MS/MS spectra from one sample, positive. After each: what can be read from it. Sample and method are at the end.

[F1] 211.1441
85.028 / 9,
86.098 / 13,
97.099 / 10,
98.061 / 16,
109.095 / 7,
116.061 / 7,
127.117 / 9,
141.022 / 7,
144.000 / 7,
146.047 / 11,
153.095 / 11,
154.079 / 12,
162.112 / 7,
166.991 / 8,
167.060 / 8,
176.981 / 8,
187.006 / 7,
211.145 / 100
Composition C11H19N2O2+; not identified further. This scan alone may not settle the call. RT 277 s.

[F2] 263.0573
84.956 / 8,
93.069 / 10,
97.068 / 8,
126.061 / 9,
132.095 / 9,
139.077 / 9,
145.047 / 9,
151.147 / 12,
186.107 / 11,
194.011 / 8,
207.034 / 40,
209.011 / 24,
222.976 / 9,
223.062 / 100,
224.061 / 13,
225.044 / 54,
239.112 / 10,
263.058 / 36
Likely siloxane background ion. This scan alone may not settle the call. (p = 0.93). RT 246 s.

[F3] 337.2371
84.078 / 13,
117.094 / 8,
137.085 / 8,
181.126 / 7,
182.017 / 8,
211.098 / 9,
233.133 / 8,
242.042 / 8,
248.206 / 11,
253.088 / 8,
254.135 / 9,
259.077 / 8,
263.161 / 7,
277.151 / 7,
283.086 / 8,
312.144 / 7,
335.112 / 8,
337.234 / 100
Best ion formula, uncertain: C18H34NaO4+. Another ion of the same compound would help confirm this. RT 248 s.

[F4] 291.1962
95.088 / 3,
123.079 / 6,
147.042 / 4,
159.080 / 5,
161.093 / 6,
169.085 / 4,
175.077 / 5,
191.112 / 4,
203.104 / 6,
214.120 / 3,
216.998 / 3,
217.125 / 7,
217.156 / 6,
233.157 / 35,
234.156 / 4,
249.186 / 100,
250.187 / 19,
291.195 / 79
Composition C18H27O3+; not identified further. This scan alone may not settle the call. (p = 0.97). RT 280 s.
Assigned peaks: 159.080: C11H11O+ | 169.085: C9H13O3+ | 249.186: C16H25O2+ (loss of C2H2O) | 291.195: precursor

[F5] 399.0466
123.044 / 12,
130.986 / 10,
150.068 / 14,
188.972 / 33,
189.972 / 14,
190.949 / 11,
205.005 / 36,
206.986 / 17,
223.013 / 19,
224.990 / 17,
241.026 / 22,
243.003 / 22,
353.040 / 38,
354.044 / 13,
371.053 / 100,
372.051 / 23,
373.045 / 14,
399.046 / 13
Losses from the precursor: CO to 371.053, CH2O2 to 353.040, C6H8O6 to 223.013. No formula scored well. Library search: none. RT 273 s.

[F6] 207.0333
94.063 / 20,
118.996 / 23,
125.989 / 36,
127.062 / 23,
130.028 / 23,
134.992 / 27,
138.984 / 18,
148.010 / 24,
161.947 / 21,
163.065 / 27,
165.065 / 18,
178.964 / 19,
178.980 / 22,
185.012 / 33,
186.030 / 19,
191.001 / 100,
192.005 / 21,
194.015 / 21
No formula scored well. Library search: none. RT 285 s.

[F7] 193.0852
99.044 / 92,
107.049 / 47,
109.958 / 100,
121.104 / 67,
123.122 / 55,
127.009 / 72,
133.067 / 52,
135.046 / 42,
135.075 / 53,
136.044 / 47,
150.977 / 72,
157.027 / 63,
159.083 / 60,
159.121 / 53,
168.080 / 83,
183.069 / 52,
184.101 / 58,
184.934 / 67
Best ion formula, uncertain: C11H13O3+. The call may need more than this one scan. Much of the strong signal is not assigned to this ion. RT 248 s.

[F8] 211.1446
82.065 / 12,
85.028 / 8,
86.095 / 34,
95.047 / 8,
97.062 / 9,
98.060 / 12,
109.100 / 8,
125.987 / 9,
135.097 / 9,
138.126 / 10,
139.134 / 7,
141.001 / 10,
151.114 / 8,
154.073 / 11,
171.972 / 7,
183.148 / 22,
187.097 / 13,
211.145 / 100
Best ion formula, uncertain: C11H19N2O2+. RT 277 s.

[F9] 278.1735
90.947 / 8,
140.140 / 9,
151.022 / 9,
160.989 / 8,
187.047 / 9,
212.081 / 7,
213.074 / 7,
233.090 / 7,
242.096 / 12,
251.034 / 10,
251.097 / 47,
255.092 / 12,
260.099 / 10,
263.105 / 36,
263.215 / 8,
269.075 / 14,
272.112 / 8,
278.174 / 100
Composition C14H25NNaO3+; not identified further. Another ion of the same compound would help confirm this. Much of the strong signal is not assigned to this ion. RT 242 s.

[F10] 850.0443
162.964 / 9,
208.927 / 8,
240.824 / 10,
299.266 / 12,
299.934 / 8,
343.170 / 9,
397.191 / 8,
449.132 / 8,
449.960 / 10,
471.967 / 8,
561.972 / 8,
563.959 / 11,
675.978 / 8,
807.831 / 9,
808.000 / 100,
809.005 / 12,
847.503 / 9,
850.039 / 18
Losses from the precursor: C3H6 to 808.000. No formula scored well. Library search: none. RT 285 s.

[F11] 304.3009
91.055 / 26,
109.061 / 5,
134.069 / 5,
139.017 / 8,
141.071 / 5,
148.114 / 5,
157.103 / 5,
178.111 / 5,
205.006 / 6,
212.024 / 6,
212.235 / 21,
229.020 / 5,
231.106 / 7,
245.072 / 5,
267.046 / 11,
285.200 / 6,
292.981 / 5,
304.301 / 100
Best ion formula, uncertain: C21H38N+. RT 286 s.

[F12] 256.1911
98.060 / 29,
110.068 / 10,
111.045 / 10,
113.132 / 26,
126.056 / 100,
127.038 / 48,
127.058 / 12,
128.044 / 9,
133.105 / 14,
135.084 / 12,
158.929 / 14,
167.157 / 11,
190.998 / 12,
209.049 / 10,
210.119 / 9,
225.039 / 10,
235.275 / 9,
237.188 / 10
C14H26NO3+; most likely C14H25NO3 as [M+H]+. No structure assigned. (p = 0.78). RT 245 s.
Assigned peaks: 98.060: C5H8NO+ | 111.045: C6H7O2+ | 113.132: C8H17+ | 126.056: C6H8NO2+

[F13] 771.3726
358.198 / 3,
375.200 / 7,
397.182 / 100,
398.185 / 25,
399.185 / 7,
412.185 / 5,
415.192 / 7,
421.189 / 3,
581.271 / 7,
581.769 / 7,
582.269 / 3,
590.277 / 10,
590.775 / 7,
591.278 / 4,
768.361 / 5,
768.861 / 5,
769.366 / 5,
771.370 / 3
Best ion formula, uncertain: C44H60NaO6S2+. (p = 0.53). RT 255 s.
Assigned peaks: 590.277: C32H46O6S2+•

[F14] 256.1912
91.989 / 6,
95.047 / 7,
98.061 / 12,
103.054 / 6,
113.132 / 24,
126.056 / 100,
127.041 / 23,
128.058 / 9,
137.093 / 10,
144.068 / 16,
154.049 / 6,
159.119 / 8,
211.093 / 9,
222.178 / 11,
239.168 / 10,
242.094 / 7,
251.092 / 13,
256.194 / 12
C14H26NO3+; most likely C14H25NO3 as [M+H]+. No structure assigned. (p = 0.80). RT 243 s.
Assigned peaks: 98.061: C5H8NO+ | 103.054: C8H7+ | 113.132: C8H17+ | 126.056: C6H8NO2+ | 256.194: precursor

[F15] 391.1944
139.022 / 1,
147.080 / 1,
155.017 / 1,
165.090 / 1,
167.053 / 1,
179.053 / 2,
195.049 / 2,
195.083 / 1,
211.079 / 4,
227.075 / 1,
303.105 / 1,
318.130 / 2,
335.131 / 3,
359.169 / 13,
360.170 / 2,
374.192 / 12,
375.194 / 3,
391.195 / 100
Losses from the precursor: CH4O to 359.169, C4H8 to 335.131. No formula scored well. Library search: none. RT 242 s.

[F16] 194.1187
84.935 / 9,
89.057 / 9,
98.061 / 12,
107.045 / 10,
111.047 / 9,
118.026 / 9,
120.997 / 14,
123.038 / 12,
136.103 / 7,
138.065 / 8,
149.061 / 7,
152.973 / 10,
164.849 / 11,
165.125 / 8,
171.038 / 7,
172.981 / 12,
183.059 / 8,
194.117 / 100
Best ion formula, uncertain: C11H16NO2+. This scan alone may not settle the call. RT 288 s.

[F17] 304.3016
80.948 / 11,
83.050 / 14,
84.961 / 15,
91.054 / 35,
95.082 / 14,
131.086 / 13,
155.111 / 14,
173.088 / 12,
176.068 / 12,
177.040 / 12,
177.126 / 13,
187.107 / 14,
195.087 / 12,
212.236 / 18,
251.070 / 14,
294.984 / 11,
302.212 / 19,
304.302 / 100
Composition C21H38N+; not identified further. This scan alone may not settle the call. Much of the strong signal is not assigned to this ion. RT 287 s.

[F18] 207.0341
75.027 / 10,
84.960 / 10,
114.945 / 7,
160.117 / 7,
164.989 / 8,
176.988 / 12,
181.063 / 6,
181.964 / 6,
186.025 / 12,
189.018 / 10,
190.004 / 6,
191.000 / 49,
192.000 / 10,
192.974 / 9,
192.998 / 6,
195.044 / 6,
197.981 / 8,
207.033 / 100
No formula scored well. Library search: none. RT 275 s.

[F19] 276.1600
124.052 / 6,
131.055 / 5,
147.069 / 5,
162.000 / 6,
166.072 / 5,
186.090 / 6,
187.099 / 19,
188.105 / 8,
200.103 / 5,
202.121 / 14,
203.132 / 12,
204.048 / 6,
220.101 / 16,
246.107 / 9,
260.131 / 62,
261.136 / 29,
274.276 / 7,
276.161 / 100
Best ion formula, uncertain: C16H22NO3+. RT 280 s.

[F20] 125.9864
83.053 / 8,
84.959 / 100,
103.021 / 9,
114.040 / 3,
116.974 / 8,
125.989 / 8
Likely inorganic or metal-containing ion. (p = 0.65). RT 246 s.

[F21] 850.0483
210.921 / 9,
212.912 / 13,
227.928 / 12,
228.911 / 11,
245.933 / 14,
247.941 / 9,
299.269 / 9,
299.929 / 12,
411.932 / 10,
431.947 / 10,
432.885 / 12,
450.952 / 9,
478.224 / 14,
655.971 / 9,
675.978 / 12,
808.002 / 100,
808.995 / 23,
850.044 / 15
Losses from the precursor: C3H6 to 808.002. No formula scored well. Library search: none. RT 257 s.

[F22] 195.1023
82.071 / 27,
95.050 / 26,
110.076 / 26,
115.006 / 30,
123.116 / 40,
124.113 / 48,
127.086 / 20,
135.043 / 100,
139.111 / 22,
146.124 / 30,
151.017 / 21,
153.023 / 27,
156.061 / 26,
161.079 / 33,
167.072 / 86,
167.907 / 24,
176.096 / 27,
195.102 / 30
Composition C11H15O3+; not identified further. This scan alone may not settle the call. RT 253 s.

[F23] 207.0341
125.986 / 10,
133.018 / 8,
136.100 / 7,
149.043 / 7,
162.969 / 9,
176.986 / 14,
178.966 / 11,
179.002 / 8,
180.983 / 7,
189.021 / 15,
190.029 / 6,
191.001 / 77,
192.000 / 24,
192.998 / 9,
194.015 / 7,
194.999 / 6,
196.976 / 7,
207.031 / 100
Losses from the precursor: C2H4 to 179.002. No formula scored well. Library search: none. RT 273 s.

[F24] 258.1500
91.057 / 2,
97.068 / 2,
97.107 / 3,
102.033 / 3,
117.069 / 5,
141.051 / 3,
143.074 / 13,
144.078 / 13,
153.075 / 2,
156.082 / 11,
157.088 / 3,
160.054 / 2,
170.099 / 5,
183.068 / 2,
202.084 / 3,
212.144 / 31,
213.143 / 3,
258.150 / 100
C16H20NO2+; most likely C16H19NO2 as [M+H]+. No structure assigned. (p = 0.83). RT 264 s.
Assigned peaks: 143.074: C10H9N+• | 157.088: C11H11N+• | 212.144: C15H18N+ (loss of CH2O2) | 258.150: precursor

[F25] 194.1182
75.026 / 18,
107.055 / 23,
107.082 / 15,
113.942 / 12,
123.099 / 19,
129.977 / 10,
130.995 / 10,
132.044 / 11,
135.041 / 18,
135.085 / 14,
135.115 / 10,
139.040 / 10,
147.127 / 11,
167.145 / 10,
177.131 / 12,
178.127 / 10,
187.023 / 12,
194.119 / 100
Best ion formula, uncertain: C11H16NO2+. This scan alone may not settle the call. Much of the strong signal is not assigned to this ion. RT 279 s.

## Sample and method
Source: Eggerthella sinensis
Mass spectrometer: maXis
Preparation in this study: Anaerobic culture 72 h at 37 C in ISP2 with 1% arginine; untargeted LC-MS on a maXis QTOF.
This injection: strain: DSM16107; method: maXis; time: 72 h; medium: ISP2 with 1% arginine; setting: anaerobic, 37 C
Dataset: UCSF E lenta cultures of 30 isolates
Keywords: culture
Repository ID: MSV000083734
